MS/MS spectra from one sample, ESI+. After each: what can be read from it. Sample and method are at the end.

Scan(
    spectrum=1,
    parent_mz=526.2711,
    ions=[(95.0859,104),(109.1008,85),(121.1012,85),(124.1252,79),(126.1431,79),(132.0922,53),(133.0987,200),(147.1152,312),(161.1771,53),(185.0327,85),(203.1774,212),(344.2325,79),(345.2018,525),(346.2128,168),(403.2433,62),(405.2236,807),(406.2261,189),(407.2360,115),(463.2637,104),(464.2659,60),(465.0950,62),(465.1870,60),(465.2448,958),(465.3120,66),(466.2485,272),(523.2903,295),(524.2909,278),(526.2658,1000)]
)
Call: By mass alone: 121.1012 C9H13+, 109.1008 C8H13+, 95.0859 C7H11+. tR 5.9 min.

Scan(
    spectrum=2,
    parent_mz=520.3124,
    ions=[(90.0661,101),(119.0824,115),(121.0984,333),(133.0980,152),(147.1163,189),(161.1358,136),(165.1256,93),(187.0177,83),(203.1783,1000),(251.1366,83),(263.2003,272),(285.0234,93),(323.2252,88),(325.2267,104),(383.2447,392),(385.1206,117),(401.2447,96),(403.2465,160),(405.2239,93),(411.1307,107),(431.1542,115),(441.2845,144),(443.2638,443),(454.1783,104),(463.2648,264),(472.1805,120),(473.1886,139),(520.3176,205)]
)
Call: Tentative composition C25H46NO10+. tR 5.9 min.
Annotated peaks: m/z 147.1163 C11H15+; m/z 203.1783 C15H23+; m/z 263.2003 C17H27O2+; m/z 383.2447 C24H33NO3+•; m/z 403.2465 C24H35O5+; m/z 405.2239 C23H33O6+; m/z 441.2845 C24H41O7+ (loss of CH5NO3); m/z 443.2638 C23H39O8+ (loss of C2H7NO2)

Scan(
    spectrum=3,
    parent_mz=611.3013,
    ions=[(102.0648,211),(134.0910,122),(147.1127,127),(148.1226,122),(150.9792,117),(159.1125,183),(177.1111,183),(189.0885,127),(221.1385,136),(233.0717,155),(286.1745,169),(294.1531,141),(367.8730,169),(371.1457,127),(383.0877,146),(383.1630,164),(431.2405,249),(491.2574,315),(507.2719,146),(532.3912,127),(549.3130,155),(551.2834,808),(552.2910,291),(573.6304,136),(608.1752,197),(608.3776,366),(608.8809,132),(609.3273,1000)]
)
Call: Tentative composition C29H48NaO12+. This scan alone may not settle the call. tR 5.9 min.

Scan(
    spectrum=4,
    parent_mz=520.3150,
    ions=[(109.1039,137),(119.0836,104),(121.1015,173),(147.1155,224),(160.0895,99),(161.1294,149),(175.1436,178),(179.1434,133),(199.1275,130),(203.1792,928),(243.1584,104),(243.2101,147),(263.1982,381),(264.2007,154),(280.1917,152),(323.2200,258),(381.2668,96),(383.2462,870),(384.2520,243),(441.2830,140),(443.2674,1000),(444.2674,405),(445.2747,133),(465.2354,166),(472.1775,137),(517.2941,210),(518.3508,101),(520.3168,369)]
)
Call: Tentative composition C25H46NO10+. This scan alone may not settle the call. tR 5.9 min.

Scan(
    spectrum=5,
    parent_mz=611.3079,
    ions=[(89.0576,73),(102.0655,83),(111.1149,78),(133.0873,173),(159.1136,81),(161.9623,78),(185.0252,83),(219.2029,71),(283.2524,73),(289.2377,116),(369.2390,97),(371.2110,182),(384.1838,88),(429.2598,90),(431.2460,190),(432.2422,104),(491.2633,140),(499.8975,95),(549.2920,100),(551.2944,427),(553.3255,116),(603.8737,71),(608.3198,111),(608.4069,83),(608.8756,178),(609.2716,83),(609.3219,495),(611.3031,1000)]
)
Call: Tentative composition C29H48NaO12+. This scan alone may not settle the call. tR 5.9 min.

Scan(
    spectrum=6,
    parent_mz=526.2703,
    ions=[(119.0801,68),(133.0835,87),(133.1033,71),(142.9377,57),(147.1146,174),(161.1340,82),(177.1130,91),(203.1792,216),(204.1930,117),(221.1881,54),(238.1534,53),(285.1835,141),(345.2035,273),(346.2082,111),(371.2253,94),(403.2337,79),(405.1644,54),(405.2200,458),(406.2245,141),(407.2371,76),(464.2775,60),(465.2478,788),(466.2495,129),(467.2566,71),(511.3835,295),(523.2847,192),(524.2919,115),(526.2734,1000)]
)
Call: Not annotated. tR 5.9 min.

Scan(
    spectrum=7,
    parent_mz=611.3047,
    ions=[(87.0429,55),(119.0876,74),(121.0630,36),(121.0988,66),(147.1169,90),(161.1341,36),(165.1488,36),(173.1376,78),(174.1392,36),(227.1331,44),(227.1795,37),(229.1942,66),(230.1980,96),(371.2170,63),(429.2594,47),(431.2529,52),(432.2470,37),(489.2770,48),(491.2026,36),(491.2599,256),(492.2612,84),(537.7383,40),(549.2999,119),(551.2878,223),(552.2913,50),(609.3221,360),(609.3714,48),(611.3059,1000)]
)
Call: Tentative composition C29H48NaO12+. This scan alone may not settle the call. tR 6.0 min.

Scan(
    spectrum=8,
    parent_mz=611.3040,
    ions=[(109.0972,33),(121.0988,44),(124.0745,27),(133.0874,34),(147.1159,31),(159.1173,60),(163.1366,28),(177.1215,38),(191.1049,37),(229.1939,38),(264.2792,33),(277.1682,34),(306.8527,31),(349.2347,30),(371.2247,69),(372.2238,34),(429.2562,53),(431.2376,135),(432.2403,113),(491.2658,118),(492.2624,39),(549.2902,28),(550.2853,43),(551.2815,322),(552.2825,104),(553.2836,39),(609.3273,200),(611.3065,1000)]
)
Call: Tentative composition C29H48NaO12+. This scan alone may not settle the call. tR 6.0 min.
Annotated peaks: m/z 147.1159 C11H15+; m/z 159.1173 C12H15+; m/z 191.1049 C10H16NaO2+; m/z 229.1939 C17H25+; m/z 371.2247 C16H35O9+; m/z 431.2376 C23H36NaO6+; m/z 491.2658 C27H39O8+; m/z 551.2815 C27H44NaO10+ (loss of C2H4O2); m/z 611.3065 precursor

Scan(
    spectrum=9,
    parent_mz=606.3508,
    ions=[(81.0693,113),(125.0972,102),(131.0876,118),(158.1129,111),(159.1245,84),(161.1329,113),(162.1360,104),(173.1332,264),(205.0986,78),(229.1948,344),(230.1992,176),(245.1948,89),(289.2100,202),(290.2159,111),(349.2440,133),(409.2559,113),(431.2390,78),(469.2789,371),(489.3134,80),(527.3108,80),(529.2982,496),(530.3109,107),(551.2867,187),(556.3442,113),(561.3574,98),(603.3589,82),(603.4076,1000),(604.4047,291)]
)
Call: Tentative composition C29H52NO12+. This scan alone may not settle the call. tR 6.0 min.

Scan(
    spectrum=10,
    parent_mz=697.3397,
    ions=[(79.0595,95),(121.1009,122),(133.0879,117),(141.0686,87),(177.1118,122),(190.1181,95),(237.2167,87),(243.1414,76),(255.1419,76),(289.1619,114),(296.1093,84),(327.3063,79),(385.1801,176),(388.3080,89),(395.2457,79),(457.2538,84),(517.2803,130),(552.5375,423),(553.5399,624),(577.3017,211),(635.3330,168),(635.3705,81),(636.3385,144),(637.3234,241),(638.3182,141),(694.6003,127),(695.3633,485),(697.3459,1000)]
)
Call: By mass alone: 121.1009 C9H13+. tR 6.0 min.

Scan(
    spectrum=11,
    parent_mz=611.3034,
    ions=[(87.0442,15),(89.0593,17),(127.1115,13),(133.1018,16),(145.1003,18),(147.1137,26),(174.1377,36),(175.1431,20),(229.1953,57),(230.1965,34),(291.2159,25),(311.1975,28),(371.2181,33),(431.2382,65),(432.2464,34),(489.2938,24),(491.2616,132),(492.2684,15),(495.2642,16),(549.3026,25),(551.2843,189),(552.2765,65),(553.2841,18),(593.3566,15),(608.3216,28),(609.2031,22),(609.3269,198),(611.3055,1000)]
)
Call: Ion C29H48NaO12+, likely [M+Na]+ of C29H48O12; structure open. This scan alone may not settle the call. tR 6.0 min.
Annotated peaks: m/z 87.0442 C4H7O2+; m/z 89.0593 C4H9O2+; m/z 127.1115 C8H15O+; m/z 133.1018 C10H13+; m/z 145.1003 C11H13+; m/z 229.1953 C17H25+; m/z 291.2159 C15H31O5+; m/z 311.1975 C19H28NaO2+; m/z 371.2181 C21H32NaO4+; m/z 431.2382 C23H36NaO6+; m/z 432.2464 C23H37NaO6+•; m/z 549.3026 C28H46NaO9+ (loss of CH2O3); m/z 611.3055 precursor

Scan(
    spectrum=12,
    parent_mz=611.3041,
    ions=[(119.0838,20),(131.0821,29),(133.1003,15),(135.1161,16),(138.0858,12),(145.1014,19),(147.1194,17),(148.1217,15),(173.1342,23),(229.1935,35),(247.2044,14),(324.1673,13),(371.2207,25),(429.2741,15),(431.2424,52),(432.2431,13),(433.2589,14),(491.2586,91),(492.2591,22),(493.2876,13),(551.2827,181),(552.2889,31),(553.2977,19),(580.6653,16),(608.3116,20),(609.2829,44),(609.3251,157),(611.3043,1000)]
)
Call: Tentative composition C29H48NaO12+. This scan alone may not settle the call. tR 6.0 min.
Annotated peaks: m/z 133.1003 C10H13+; m/z 135.1161 C10H15+; m/z 145.1014 C11H13+; m/z 247.2044 C17H27O+; m/z 371.2207 C21H32NaO4+; m/z 433.2589 C25H37O6+; m/z 491.2586 C25H40NaO8+; m/z 551.2827 C27H44NaO10+ (loss of C2H4O2); m/z 611.3043 precursor

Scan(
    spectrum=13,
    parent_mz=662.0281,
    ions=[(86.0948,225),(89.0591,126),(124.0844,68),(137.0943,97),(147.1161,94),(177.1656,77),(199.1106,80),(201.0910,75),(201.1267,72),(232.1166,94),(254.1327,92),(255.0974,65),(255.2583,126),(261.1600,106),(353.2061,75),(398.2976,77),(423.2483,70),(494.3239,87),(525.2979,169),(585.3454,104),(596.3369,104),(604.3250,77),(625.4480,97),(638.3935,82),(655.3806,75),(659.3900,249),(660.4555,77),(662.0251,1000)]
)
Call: By mass alone: 147.1161 C11H15+, 89.0591 C4H9O2+. tR 6.0 min.

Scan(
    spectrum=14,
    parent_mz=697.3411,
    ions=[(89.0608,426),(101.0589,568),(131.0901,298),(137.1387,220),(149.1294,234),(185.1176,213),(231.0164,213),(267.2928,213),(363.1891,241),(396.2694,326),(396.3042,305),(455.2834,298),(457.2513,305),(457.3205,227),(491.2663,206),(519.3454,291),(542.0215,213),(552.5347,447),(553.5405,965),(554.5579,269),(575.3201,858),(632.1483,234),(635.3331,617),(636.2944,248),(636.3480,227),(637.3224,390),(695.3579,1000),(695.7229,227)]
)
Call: Tentative composition C33H54NaO14+. This scan alone may not settle the call. tR 6.0 min.

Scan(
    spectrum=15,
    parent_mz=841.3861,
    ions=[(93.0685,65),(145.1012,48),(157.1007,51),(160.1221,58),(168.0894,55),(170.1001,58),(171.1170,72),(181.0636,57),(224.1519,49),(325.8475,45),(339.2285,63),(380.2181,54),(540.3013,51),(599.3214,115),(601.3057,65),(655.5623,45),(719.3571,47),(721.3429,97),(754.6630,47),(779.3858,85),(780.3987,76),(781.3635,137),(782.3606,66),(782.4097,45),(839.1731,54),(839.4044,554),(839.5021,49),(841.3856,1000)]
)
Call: Tentative composition C41H54N8NaO10+. This scan alone may not settle the call. tR 6.0 min.
Annotated peaks: m/z 145.1012 C11H13+; m/z 157.1007 C12H13+; m/z 171.1170 C13H15+; m/z 181.0636 C13H9O+; m/z 719.3571 C37H52N4NaO9+; m/z 779.3858 C40H52N8NaO7+ (loss of CH2O3); m/z 781.3635 C39H50N8NaO8+ (loss of C2H4O2); m/z 782.3606 C40H51N6NaO9+•; m/z 841.3856 precursor

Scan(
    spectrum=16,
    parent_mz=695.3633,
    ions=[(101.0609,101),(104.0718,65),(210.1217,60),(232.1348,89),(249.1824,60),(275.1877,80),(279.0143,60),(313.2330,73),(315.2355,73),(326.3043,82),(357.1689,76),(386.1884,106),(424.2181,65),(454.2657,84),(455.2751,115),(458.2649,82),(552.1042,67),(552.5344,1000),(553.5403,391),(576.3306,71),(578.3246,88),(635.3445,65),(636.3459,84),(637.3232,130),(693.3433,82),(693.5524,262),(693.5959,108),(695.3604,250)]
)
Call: Tentative composition C36H55O13+. This scan alone may not settle the call. Some main peaks are unassigned, so the spectrum may be mixed. tR 6.0 min.

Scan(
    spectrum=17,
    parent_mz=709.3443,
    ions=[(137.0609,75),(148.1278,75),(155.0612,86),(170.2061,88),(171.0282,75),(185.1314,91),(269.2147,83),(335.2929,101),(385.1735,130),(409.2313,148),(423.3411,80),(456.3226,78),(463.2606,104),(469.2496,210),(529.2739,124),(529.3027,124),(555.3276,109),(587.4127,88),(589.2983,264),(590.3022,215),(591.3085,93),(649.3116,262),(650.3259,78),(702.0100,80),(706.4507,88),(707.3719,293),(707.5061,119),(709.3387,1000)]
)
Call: Tentative composition C34H54NaO14+. This scan alone may not settle the call. tR 6.0 min.

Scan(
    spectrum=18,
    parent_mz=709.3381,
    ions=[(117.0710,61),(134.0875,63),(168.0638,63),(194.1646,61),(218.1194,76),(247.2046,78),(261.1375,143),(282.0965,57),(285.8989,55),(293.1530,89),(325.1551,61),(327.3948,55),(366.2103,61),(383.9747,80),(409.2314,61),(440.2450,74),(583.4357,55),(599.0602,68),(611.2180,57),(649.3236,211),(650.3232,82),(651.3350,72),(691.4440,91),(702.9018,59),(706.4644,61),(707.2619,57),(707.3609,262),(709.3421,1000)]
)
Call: Tentative composition C34H54NaO14+. This scan alone may not settle the call. tR 6.0 min.

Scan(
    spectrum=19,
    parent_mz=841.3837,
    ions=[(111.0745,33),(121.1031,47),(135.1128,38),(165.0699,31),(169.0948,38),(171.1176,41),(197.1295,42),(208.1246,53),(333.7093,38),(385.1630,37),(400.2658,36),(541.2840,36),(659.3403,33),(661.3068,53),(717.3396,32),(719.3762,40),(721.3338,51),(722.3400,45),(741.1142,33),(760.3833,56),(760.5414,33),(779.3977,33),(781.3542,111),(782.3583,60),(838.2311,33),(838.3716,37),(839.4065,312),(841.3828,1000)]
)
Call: Tentative composition C41H54N8NaO10+. This scan alone may not settle the call. tR 6.0 min.
Annotated peaks: m/z 135.1128 C5H15N2O2+; m/z 165.0699 C13H9+; m/z 208.1246 C16H16+•; m/z 781.3542 C40H50N6NaO9+ (loss of CH4N2O); m/z 782.3583 C40H51N6NaO9+•; m/z 841.3828 precursor

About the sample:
Source: Homo sapiens
Mass spectrometer: maXis
Study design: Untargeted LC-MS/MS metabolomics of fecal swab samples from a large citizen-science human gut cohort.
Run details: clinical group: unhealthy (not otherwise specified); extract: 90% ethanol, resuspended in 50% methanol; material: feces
Study: AmericanGut3K dataset
